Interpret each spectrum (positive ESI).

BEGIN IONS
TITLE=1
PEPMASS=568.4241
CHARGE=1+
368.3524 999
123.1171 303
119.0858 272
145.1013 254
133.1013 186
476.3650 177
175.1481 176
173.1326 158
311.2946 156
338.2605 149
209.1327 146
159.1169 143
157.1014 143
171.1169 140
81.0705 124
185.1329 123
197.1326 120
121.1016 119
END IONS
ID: Best ion formula, uncertain: C40H55O2+. What was isolated is the M+1 isotope of that ion. (p = 0.68). Observed at 465 s.

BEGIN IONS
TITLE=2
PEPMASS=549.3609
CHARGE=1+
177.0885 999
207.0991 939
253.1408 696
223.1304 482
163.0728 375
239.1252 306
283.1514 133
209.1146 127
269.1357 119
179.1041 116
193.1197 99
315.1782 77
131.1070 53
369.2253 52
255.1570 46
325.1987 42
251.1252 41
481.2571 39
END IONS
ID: Ranked ion formulas (unconfirmed): C26H54NaO10+ (92% of fragment height). By mass alone: 131.1070 C7H15O2+. Observed at 482 s.

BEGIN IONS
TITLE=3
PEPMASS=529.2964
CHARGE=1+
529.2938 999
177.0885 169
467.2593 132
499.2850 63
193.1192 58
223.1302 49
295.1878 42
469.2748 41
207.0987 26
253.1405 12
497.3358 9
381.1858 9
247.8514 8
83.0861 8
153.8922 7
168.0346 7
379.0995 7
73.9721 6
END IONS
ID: Precursor loses CH2O to 499.2850, C2H4O2 to 469.2748. Observed at 470 s.

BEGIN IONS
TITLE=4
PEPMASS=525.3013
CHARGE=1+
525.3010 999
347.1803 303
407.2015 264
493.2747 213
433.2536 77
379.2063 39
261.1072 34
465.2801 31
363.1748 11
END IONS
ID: Ranked ion formulas (unconfirmed): C23H45N2O11+ (100% of fragment height); C35H41O4+ (93% of fragment height). Precursor loses CH4O to 493.2747, C2H4O2 to 465.2801. Observed at 475 s.

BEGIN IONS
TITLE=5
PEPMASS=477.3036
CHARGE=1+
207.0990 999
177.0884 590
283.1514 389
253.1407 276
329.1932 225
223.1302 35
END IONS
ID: No annotation. Observed at 466 s.

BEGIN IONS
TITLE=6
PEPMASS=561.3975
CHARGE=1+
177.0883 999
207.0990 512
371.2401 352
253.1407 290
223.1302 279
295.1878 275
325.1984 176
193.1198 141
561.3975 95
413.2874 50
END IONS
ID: Likely formula C28H58O9 ([M+Na]+, ion C28H58NaO9+). Another ion of the same compound would help confirm this. (p = 0.80). Observed at 472 s.
Fragment ions: 561.3975: C28H58NaO9+ (precursor); 413.2874: C21H42NaO6+; 371.2401: C18H36NaO6+

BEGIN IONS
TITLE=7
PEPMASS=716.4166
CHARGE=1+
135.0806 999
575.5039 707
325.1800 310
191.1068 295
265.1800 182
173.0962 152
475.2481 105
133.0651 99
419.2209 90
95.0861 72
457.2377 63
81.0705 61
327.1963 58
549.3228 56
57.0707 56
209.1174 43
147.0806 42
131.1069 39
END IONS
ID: [M+NH4]+ of C43H54O8; a weak lead is CCCCOCC(O)COc1ccc(C(C)(C)c2ccc(OCC(O)COc3ccc(C(C)(C)c4ccc(OCC5CO5)cc4)cc3)cc2)cc1 or something close to it. Likely class: Benzene and substituted derivatives. (p = 0.51). Observed at 464 s.
Fragment ions: 549.3228: C34H45O6+; 475.2481: C30H35O5+; 457.2377: C30H33O4+; 419.2209: C27H31O4+; 327.1963: C21H27O3+; 325.1800: C21H25O3+; 265.1800: C16H25O3+; 209.1174: C12H17O3+; 191.1068: C12H15O2+; 173.0962: C12H13O+; 147.0806: C10H11O+; 135.0806: C9H11O+; 133.0651: C9H9O+; 95.0861: C7H11+; 81.0705: C6H9+; 57.0707: C4H9+
Chance of each structure for C43H54O8 [M+NH4]+: CCCCOCC(O)COc1ccc(C(C)(C)c2ccc(OCC(O)COc3ccc(C(C)(C)c4ccc(OCC5CO5)cc4)cc3)cc2)cc1 37%; CC(C)COCC(O)COc1ccc(C(C)(C)c2ccc(OCC(O)COc3ccc(C(C)(C)c4ccc(OCC5CO5)cc4)cc3)cc2)cc1 15%; none of these 48%

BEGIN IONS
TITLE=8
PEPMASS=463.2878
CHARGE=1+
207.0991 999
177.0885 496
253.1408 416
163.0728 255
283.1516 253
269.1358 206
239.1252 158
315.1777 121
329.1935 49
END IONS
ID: Best ion formula, uncertain: C19H39N6O7+. (p = 0.58). Observed at 466 s.
Fragment ions: 329.1935: C13H25N6O4+; 315.1777: C12H23N6O4+; 283.1516: C10H23N2O7+; 269.1358: C9H21N2O7+; 207.0991: C8H11N6O+; 177.0885: C7H9N6+; 163.0728: C6H7N6+

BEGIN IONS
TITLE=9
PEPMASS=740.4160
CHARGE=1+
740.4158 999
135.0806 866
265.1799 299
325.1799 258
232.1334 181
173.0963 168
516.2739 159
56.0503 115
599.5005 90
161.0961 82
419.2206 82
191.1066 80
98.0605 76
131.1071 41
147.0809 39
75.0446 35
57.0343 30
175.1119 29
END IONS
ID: Best ion formula, uncertain: C45H58NO8+. (p = 0.59). Observed at 464 s.
Fragment ions: 740.4158: C45H58NO8+ (precursor); 516.2739: C32H38NO5+; 419.2206: C27H31O4+; 325.1799: C21H25O3+; 265.1799: C16H25O3+; 232.1334: C14H18NO2+; 191.1066: C12H15O2+; 173.0963: C12H13O+; 161.0961: C11H13O+; 147.0809: C10H11O+; 135.0806: C9H11O+; 131.1071: C7H15O2+; 98.0605: C5H8NO+; 75.0446: C3H7O2+; 56.0503: C3H6N+

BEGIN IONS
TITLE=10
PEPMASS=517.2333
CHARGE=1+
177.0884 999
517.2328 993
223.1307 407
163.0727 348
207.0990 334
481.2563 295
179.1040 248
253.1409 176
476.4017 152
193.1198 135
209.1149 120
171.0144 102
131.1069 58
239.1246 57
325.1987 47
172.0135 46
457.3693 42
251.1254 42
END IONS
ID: Likely formula C27H39ClO6 ([M+Na]+, ion C27H39ClNaO6+). Another ion of the same compound would help confirm this. (p = 0.79). Observed at 479 s.
Fragment ions: 517.2328: C27H39ClNaO6+ (precursor); 481.2563: C27H38NaO6+; 325.1987: C16H30NaO5+; 253.1409: C12H22NaO4+; 251.1254: C12H20NaO4+; 239.1246: C11H20NaO4+; 223.1307: C11H20NaO3+; 209.1149: C10H18NaO3+; 207.0990: C10H16NaO3+; 193.1198: C10H18NaO2+; 179.1040: C9H16NaO2+; 177.0884: C9H14NaO2+; 163.0727: C8H12NaO2+; 131.1069: C7H15O2+

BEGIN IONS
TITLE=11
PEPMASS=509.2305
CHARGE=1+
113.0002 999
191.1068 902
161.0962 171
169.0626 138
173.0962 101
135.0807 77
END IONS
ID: Best ion formula, uncertain: C26H38O8P+. (p = 0.57). Observed at 465 s.
Fragment ions: 191.1068: C12H15O2+; 173.0962: C12H13O+; 169.0626: C5H14O4P+; 161.0962: C11H13O+; 135.0807: C9H11O+; 113.0002: CH6O4P+

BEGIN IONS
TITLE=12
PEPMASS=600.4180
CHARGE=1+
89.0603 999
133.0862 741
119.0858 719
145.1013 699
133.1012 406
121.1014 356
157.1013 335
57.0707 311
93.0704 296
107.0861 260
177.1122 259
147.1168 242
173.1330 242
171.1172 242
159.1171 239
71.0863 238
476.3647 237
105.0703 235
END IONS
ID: By mass alone: 173.1330 C13H17+, 171.1172 C13H15+, 159.1171 C12H15+, 157.1013 C12H13+, 147.1168 C11H15+, 145.1013 C11H13+, 133.1012 C10H13+, 133.0862 C6H13O3+, 121.1014 C9H13+, 119.0858 C9H11+, 107.0861 C8H11+, 105.0703 C8H9+, 93.0704 C7H9+, 89.0603 C4H9O2+, 71.0863 C5H11+, 57.0707 C4H9+. Possible markers: 133.0862 (polyethylene glycol unit), 89.0603 (polyethylene glycol unit). Observed at 470 s.

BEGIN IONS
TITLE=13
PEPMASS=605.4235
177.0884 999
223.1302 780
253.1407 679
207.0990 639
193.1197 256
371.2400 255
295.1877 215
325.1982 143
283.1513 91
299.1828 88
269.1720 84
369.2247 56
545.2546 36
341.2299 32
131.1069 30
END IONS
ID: [M+Na]+ of C30H62O10; a weak lead is Polidocanol, CCCCCCCCCCCCOCCOCCOCCOCCOCCOCCOCCOCCOCCO or something close to it. Another ion of the same compound would help confirm this. (p = 0.68). Observed at 461 s.
Fragment ions: 371.2400: C18H36NaO6+; 299.1828: C14H28NaO5+; 269.1720: C13H26NaO4+

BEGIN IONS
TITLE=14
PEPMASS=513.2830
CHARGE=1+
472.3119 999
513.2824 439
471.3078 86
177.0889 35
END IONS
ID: Composition C28H42NaO7+; not identified further. Another ion of the same compound would help confirm this. Much of the strong signal is not assigned to this ion. Observed at 471 s.

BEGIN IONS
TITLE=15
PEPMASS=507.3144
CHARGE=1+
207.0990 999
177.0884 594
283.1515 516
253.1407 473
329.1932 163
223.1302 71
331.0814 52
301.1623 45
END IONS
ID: No annotation. Observed at 470 s.

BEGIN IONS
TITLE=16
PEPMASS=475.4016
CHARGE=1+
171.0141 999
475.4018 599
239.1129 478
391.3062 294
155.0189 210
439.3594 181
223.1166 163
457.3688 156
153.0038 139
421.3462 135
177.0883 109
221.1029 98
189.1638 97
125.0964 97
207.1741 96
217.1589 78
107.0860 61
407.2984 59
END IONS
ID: By mass alone: 125.0964 C8H13O+, 107.0860 C8H11+. Observed at 476 s.

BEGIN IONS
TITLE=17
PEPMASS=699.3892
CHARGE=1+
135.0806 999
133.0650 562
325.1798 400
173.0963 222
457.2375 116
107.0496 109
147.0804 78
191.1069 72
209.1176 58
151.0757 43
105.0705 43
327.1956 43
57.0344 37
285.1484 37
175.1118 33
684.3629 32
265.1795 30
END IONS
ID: [M+H]+ of C43H54O8; a weak lead is CCCCOCC(O)COc1ccc(C(C)(C)c2ccc(OCC(O)COc3ccc(C(C)(C)c4ccc(OCC5CO5)cc4)cc3)cc2)cc1 or something close to it. Likely class: Benzene and substituted derivatives. (p = 0.52). Observed at 463 s.
Fragment ions: 457.2375: C30H33O4+; 327.1956: C21H27O3+; 325.1798: C21H25O3+; 209.1176: C12H17O3+; 191.1069: C12H15O2+; 173.0963: C12H13O+; 151.0757: C9H11O2+; 147.0804: C10H11O+; 135.0806: C9H11O+; 133.0650: C9H9O+; 107.0496: C7H7O+; 105.0705: C8H9+
Chance of each structure for C43H54O8 [M+H]+: CCCCOCC(O)COc1ccc(C(C)(C)c2ccc(OCC(O)COc3ccc(C(C)(C)c4ccc(OCC5CO5)cc4)cc3)cc2)cc1 40%; CC(C)COCC(O)COc1ccc(C(C)(C)c2ccc(OCC(O)COc3ccc(C(C)(C)c4ccc(OCC5CO5)cc4)cc3)cc2)cc1 12%; none of these 48%

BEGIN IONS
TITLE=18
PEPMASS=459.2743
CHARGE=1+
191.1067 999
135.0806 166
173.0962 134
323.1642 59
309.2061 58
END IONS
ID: Likely CCCCOCCOCC(O)COc1ccc(C(C)(C)c2ccc(OCC3CO3)cc2)cc1 (C27H38O6, [M+H]+). Likely class: Benzene and substituted derivatives. (p = 0.71). Observed at 483 s.
Fragment ions: 309.2061: C18H29O4+ from *C(C)(C)c1ccc(OCC(O)COCCOCCCC)cc1; 191.1067: C12H15O2+ from *C(C)(C)c1ccc(OCC2CO2)cc1; 173.0962: C12H13O+; 135.0806: C9H11O+
Chance of each structure for C27H38O6 [M+H]+: CCCCOCCOCC(O)COc1ccc(C(C)(C)c2ccc(OCC3CO3)cc2)cc1 71%; none of these 29%

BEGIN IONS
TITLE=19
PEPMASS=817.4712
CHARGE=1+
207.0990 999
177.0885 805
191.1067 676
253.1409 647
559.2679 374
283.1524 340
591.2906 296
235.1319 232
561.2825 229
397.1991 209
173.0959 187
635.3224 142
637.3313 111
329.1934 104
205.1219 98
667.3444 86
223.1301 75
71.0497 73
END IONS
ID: Best ion formula, uncertain: C40H74KO14+. Another ion of the same compound would help confirm this. Much of the strong signal is not assigned to this ion. Observed at 482 s.

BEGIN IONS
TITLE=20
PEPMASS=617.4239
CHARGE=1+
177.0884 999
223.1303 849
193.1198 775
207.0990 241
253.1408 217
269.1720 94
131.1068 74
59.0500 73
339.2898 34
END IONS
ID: By mass alone: 131.1068 C7H15O2+, 59.0500 C3H7O+. Observed at 479 s.

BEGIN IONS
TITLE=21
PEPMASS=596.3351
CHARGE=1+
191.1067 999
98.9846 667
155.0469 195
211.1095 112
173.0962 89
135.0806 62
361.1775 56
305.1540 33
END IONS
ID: Likely formula C31H47O8P ([M+NH4]+, ion C31H51NO8P+). (p = 0.75). Observed at 484 s.
Fragment ions: 361.1775: C17H30O6P+; 211.1095: C8H20O4P+; 191.1067: C12H15O2+; 173.0962: C12H13O+; 155.0469: C4H12O4P+; 135.0806: C9H11O+; 98.9846: H4O4P+

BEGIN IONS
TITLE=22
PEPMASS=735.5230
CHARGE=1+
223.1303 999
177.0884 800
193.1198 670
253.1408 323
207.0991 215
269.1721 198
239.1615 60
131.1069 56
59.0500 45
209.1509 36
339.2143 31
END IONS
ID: Best ion formula, uncertain: C37H76NaO12+. Another ion of the same compound would help confirm this. (p = 0.73). Observed at 475 s.
Fragment ions: 269.1721: C13H26NaO4+; 239.1615: C12H24NaO3+; 131.1069: C7H15O2+; 59.0500: C3H7O+

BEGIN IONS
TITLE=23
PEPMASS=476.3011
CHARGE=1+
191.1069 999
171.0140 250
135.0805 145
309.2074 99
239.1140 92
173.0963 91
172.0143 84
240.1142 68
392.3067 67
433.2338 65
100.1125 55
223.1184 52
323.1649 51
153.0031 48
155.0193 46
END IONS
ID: Likely CCCCOCCOCC(O)COc1ccc(C(C)(C)c2ccc(OCC3CO3)cc2)cc1 (C27H38O6, [M+NH4]+). Likely class: Benzene and substituted derivatives. (p = 0.72). Observed at 484 s.
Fragment ions: 309.2074: C18H29O4+ from *C(C)(C)c1ccc(OCC(O)COCCOCCCC)cc1; 223.1184: C9H19O6+; 191.1069: C12H15O2+ from *C(C)(C)c1ccc(OCC2CO2)cc1; 173.0963: C12H13O+; 135.0805: C9H11O+
Chance of each structure for C27H38O6 [M+NH4]+: CCCCOCCOCC(O)COc1ccc(C(C)(C)c2ccc(OCC3CO3)cc2)cc1 72%; none of these 28%

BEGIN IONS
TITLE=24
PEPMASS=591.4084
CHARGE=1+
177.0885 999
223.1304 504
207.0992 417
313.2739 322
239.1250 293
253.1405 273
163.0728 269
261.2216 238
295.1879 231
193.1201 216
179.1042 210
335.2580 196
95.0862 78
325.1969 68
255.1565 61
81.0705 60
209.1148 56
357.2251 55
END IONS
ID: Ranked ion formulas (unconfirmed): C29H60NaO10+ (93% of fragment height). By mass alone: 95.0862 C7H11+, 81.0705 C6H9+. Observed at 470 s.

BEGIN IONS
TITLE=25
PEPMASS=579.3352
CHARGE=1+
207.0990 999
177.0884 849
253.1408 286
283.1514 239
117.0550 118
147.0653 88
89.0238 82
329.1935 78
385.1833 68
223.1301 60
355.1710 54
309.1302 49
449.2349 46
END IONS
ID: By mass alone: 117.0550 C5H9O3+, 89.0238 C3H5O3+. Observed at 477 s.

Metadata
Sample origin: Harpagophytum procumbens
Mass spectrometer: Orbitrap Fusion
Material: leaf
Setting: botanical garden, adult live plants
Study: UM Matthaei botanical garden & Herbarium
